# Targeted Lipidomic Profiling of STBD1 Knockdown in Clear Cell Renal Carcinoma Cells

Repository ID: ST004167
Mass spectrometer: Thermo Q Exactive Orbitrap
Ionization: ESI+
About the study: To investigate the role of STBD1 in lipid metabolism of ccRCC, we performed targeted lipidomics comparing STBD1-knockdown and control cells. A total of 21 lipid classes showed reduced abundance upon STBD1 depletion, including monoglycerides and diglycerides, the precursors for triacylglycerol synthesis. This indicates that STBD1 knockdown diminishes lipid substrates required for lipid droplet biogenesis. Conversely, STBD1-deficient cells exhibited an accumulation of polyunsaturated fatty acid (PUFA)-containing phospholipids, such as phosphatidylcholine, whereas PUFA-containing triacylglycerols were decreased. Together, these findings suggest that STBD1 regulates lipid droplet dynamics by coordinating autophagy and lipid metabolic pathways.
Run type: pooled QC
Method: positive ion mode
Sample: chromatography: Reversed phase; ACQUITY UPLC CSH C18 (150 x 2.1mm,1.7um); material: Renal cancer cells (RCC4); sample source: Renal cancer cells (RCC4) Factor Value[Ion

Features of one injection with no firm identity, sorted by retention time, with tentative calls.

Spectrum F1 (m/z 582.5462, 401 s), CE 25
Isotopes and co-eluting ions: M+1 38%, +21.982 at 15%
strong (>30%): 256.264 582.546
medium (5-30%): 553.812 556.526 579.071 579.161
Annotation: The ion is C36H72NO4+.

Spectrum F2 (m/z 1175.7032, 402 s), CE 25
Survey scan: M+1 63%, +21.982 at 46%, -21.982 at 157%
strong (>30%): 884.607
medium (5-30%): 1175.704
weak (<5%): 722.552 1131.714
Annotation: The ion is C57H104N2NaO21+.

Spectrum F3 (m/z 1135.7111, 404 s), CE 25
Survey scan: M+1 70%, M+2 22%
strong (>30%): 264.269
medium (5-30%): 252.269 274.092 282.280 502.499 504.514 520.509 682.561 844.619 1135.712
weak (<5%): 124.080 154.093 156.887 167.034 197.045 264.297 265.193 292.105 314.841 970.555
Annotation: Ion formula probably C57H103N2O20+.
